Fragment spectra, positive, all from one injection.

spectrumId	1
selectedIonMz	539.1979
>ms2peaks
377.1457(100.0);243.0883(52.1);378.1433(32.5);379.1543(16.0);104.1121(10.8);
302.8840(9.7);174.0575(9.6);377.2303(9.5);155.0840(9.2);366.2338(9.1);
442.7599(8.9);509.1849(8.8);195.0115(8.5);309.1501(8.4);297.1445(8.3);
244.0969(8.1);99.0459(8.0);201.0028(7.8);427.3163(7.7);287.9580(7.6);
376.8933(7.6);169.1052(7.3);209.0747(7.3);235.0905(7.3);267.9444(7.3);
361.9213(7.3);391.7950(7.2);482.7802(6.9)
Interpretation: Best ion formula, uncertain: C23H31N4O11+. Estimated probability 0.57. Retention 198 s.
Ranked candidates for C23H30N4O11 [M+H]+: Cc1cc2nc3c(=O)[nH]c(=O)nc-3n(CC(O)C(O)C(O)COC3OC(CO)C(O)C(O)C3O)c2cc1C, p=0.13 | Cc1cc2nc3c(=O)[nH]c(=O)nc-3n(CCC(O)C(O)C(O)OC3OC(CO)C(O)C(O)C3O)c2cc1C, p=0.09 | other, p=0.78
Assigned peaks: 201.0028 = C7H5O7+ | 243.0883 = C12H11N4O2+ | 244.0969 = C14H14NO3+ | 297.1445 = C14H21N2O5+ | 309.1501 = C20H21O3+ | 377.1457 = C17H21N4O6+ loss of C6H10O5 | 378.1433 = C21H20N3O4+ loss of C2H11NO7 | 379.1543 = C21H21N3O4+• | 509.1849 = C22H29N4O10+ loss of CH2O

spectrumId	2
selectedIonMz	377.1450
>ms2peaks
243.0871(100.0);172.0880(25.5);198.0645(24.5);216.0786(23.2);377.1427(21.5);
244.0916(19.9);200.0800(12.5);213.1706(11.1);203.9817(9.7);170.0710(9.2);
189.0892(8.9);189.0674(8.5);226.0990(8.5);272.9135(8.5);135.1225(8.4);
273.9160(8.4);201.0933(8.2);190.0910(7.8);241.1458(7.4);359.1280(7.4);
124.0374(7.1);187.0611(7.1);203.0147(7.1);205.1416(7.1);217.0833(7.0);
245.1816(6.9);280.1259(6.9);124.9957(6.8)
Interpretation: Tentatively Riboflavin, Cc1cc2nc3c(=O)[nH]c(=O)nc-3n(CC(O)C(O)C(O)CO)c2cc1C (C17H20N4O6, [M+H]+). Estimated probability 0.56. Retention 200 s.
Ranked candidates for C17H20N4O6 [M+H]+: Riboflavin, Cc1cc2nc3c(=O)[nH]c(=O)nc-3n(CC(O)C(O)C(O)CO)c2cc1C, p=0.56 | Cc1ccc2c(nc3c(=O)[nH]c(=O)nc-3n2CC(O)C(O)C(O)CO)c1C, p=0.09 | Cc1cc2nc3c(=O)n(O)c(=O)nc-3n(CC(O)C(O)CCO)c2cc1C (in silico), p=0.03 | other, p=0.32
Assigned peaks: 170.0710 = C10H8N3+ | 172.0880 = C12H12O+• | 198.0645 = C8H10N2O4+• | 200.0800 = C8H12N2O4+• | 216.0786 = C13H12O3+• | 241.1458 = C14H17N4+ loss of C3H4O6 | 377.1427 = precursor

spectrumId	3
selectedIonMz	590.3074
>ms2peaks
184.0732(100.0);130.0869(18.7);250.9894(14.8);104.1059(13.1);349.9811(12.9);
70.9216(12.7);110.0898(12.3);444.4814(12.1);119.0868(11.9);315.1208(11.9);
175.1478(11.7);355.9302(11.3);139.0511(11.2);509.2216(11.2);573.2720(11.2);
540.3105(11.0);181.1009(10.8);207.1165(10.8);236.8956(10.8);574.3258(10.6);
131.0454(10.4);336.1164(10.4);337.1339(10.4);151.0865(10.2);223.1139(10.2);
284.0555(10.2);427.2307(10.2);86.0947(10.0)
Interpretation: Best ion formula, uncertain: C28H49NO10P+. Estimated probability 0.66. Retention 285 s.
Ranked candidates for C28H50NO11P [M+H-H2O]+: 2-(prostaglandin G2)-glycero-3-phosphocholine, CCCCCC(C=CC1C2CC(OO2)C1CC=CCCCC(=O)OC(CO)COP(=O)([O-])OCC[N+](C)(C)C)OO, p=0.19 | other, p=0.81
Assigned peaks: 130.0869 = C6H12NO2+ | 139.0511 = C4H12O3P+ | 175.1478 = C13H19+ | 181.1009 = C14H13+ | 207.1165 = C16H15+ | 284.0555 = C15H10NO5+

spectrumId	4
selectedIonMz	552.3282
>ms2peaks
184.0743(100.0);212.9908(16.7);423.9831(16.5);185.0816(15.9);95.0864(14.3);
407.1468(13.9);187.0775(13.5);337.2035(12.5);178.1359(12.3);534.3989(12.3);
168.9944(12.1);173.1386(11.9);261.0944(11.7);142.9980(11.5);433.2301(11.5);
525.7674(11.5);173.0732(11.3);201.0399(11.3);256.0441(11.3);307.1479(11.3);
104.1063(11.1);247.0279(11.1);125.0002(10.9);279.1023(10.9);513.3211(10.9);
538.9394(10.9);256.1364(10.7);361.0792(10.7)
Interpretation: Best ion formula, uncertain: C26H51NO9P+. Estimated probability 0.77. Retention 295 s.
Assigned peaks: 95.0864 = C7H11+ | 104.1063 = C5H14NO+ | 125.0002 = C2H6O4P+ | 142.9980 = C5H3O5+ | 185.0816 = C9H13O4+ | 201.0399 = C8H9O6+ | 279.1023 = C18H15O3+ | 513.3211 = C24H50O9P+ loss of C2HN

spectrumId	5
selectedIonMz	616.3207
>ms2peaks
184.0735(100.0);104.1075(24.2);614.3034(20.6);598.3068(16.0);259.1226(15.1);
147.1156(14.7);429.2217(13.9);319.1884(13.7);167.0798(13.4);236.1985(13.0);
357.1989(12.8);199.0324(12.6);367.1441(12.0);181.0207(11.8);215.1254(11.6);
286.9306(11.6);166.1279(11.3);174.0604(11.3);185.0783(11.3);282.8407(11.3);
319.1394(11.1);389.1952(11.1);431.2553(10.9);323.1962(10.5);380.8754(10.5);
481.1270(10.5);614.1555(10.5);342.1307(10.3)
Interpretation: Best ion formula, uncertain: C30H51NO10P+. A better scan would help confirm this. Retention 305 s.

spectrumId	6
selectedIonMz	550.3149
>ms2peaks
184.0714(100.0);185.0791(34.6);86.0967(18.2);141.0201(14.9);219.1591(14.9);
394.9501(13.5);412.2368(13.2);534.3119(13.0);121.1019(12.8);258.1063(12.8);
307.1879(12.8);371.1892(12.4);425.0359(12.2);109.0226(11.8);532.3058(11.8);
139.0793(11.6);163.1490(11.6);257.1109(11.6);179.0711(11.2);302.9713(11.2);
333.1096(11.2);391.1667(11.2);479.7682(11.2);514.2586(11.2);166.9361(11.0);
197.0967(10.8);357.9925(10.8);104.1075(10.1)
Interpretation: Best ion formula, uncertain: C26H49NO9P+. A better scan would help confirm this. Retention 316 s.

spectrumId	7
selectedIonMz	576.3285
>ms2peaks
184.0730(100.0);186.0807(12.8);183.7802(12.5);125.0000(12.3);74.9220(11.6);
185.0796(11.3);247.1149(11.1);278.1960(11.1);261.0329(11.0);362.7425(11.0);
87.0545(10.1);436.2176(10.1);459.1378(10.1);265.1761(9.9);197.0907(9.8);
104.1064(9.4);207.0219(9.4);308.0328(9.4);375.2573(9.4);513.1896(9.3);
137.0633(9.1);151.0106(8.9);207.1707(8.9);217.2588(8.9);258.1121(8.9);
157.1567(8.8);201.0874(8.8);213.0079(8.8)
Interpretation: Best ion formula, uncertain: C28H51NO9P+. Estimated probability 0.81. Retention 330 s.
Assigned peaks: 104.1064 = C5H14NO+ | 125.0000 = C2H6O4P+ | 201.0874 = C6H18O5P+ | 258.1121 = C15H16NO3+ | 278.1960 = C13H28NO5+

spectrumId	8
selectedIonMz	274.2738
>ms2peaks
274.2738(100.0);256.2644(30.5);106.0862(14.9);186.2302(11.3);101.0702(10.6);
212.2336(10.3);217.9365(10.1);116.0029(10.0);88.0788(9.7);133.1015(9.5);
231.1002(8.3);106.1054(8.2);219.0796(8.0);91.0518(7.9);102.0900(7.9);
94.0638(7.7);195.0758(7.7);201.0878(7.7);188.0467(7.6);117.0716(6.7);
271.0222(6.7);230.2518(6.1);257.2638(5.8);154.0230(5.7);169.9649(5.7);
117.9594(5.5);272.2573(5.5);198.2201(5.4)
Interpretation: Composition C16H36NO2+; not identified further. Retention 337 s.

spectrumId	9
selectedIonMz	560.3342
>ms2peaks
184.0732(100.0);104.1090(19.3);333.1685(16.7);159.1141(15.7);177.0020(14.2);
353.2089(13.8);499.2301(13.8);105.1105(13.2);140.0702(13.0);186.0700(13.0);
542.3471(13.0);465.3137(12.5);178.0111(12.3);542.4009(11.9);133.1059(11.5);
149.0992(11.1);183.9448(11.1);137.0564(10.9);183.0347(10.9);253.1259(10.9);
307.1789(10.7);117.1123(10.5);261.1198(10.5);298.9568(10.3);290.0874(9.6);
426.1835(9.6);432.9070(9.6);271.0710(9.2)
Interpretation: Best ion formula, uncertain: C28H51NO8P+. Retention 354 s.

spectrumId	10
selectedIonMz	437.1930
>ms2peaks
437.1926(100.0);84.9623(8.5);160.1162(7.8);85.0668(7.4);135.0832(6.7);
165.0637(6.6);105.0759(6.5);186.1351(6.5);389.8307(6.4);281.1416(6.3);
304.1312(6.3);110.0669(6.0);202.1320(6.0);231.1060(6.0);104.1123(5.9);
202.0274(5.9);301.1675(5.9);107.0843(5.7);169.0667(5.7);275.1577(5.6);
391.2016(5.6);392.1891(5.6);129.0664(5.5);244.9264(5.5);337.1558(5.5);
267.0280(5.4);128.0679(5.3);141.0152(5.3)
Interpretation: Best ion formula, uncertain: C24H30NaO6+. A better scan would help confirm this. Retention 369 s.

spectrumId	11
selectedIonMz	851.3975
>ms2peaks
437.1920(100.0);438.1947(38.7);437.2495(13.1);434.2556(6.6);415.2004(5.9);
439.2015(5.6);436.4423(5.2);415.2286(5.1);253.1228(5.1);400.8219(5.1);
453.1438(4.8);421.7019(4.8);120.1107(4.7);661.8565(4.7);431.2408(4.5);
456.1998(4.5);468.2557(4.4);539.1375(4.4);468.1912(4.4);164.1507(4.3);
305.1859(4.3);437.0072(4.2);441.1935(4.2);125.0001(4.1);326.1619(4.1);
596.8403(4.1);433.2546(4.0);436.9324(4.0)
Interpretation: Best ion formula, uncertain: C48H60NaO12+. A better scan would help confirm this. Estimated probability 0.71. Retention 370 s.
Assigned peaks: 253.1228 = C17H17O2+ | 305.1859 = C20H26NaO+ | 439.2015 = C31H28NaO+ | 453.1438 = C30H22NaO3+

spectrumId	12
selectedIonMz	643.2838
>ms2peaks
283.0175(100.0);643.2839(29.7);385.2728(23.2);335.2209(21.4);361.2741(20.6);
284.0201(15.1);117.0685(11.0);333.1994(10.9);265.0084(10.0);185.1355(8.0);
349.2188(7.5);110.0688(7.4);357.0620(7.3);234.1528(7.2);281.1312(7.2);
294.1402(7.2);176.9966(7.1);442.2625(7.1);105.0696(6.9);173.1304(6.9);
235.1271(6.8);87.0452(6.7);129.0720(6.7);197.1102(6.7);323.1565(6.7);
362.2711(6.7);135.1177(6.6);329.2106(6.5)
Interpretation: Likely the lipid LPI 20:4 (C29H49O12P, [M+Na]+). Estimated probability 0.74. Retention 383 s.
Assigned peaks: 105.0696 = C8H9+ | 135.1177 = C10H15+ | 265.0084 = C6H11NaO8P+ | 283.0175 = C6H13NaO9P+ | 361.2741 = C23H37O3+ | 643.2839 = precursor

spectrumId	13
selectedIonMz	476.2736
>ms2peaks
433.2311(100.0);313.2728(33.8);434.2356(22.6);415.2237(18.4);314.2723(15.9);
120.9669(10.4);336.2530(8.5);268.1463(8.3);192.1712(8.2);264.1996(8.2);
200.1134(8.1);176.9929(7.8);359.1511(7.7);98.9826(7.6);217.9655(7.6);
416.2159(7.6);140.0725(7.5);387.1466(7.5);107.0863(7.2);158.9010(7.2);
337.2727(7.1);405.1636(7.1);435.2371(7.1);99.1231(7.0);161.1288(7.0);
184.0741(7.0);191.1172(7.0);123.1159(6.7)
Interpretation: Likely the lipid LPE 16:0 (C21H44NO7P, [M+Na]+). Estimated probability 0.74. Retention 407 s.
Assigned peaks: 107.0863 = C8H11+ | 123.1159 = C9H15+ | 176.9929 = C3H7NaO5P+ | 192.1712 = C11H23NNa+ | 313.2728 = C19H37O3+ loss of C2H7NNaO4P | 337.2727 = C19H38NaO3+ loss of C2H6NO4P | 415.2237 = C19H37NaO6P+ loss of C2H7NO | 416.2159 = C18H36NNaO6P+ loss of C3H8O | 433.2311 = C19H39NaO7P+ loss of C2H5N

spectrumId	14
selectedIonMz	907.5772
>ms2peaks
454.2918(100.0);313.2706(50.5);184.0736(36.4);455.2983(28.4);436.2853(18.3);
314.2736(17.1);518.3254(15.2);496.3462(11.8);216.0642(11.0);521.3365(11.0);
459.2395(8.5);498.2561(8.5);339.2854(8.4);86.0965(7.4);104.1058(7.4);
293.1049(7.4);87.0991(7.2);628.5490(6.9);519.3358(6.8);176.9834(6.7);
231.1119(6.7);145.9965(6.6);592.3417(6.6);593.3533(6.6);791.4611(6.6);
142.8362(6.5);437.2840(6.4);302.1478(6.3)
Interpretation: Best ion formula, uncertain: C42H89N2O14P2+. Estimated probability 0.81. Retention 407 s.
Assigned peaks: 86.0965 = C5H12N+ | 231.1119 = C13H15N2O2+ | 436.2853 = C28H38NO3+ | 454.2918 = C21H45NO7P+ | 628.5490 = C37H74NO6+ | 791.4611 = C35H73N2O13P2+ loss of C7H16O

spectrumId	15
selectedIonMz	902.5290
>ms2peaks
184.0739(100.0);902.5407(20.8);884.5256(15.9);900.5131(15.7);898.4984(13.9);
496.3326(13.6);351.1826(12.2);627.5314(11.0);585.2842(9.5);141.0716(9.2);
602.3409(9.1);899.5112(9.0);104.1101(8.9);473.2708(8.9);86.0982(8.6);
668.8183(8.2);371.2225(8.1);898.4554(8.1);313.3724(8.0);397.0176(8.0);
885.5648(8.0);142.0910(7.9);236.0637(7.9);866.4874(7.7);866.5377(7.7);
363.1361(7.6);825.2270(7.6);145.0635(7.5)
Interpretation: Tentatively the lipid PC 40:7;O2 (C48H82NO10P, [M+K]+). Estimated probability 0.57. Retention 428 s.
Assigned peaks: 371.2225 = C23H31O4+ | 627.5314 = C41H71O4+ | 884.5256 = C48H80KNO9P+ loss of H2O | 902.5407 = precursor

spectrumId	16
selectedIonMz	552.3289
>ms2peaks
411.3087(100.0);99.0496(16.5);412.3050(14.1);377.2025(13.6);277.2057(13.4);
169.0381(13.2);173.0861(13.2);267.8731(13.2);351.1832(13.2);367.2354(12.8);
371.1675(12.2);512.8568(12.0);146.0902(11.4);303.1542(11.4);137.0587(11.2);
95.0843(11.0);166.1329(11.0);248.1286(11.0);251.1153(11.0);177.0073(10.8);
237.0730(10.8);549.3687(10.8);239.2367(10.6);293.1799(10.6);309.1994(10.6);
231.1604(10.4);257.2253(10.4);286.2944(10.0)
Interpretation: Best ion formula, uncertain: C26H51NO9P+. A better scan would help confirm this. Retention 432 s.

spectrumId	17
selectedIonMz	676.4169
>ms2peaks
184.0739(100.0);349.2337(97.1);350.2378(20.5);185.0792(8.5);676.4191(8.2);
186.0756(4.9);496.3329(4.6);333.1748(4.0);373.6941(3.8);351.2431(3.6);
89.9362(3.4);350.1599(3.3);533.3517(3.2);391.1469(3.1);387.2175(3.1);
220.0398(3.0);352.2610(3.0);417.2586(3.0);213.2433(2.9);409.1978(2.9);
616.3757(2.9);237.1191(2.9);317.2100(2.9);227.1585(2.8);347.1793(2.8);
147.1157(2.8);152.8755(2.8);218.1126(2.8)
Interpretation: Best ion formula, uncertain: C34H63NO10P+. A better scan would help confirm this. Retention 435 s.

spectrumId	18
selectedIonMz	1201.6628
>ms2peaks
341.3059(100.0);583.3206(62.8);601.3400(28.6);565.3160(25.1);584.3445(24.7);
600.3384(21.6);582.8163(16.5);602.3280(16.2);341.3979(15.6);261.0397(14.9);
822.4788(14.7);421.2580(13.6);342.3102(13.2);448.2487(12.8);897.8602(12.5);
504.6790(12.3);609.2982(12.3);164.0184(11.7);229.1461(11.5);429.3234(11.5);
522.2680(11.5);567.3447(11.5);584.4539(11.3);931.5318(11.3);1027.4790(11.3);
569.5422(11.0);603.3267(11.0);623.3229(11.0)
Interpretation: Best ion formula, uncertain: C54H107O24P2+. A better scan would help confirm this. Much of the strong signal is not assigned to this ion. Retention 439 s.

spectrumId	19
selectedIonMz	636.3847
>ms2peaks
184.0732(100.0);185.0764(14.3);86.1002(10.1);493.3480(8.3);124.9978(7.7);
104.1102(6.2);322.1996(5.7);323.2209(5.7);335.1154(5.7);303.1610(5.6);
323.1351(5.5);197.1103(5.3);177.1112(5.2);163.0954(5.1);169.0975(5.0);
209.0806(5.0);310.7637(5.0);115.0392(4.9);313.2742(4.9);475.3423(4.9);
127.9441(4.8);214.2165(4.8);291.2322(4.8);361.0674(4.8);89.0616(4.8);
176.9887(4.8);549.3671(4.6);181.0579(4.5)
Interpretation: Best ion formula, uncertain: C31H59NO10P+. Retention 443 s.
Assigned peaks: 115.0392 = C5H7O3+ | 177.1112 = C8H17O4+ | 209.0806 = C11H13O4+ | 214.2165 = C13H28NO+ | 291.2322 = C19H31O2+ | 313.2742 = C19H37O3+ | 322.1996 = C18H28NO4+ | 323.2209 = C19H31O4+ | 475.3423 = C29H47O5+ loss of C2H12NO5P

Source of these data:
Sample origin: Mus musculus
Acquired on: maXis
Method: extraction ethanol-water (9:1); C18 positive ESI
Sex: female
Health: healthy
Genotype: specific pathogen free
Extract: ethanol-water (9:1)
Study: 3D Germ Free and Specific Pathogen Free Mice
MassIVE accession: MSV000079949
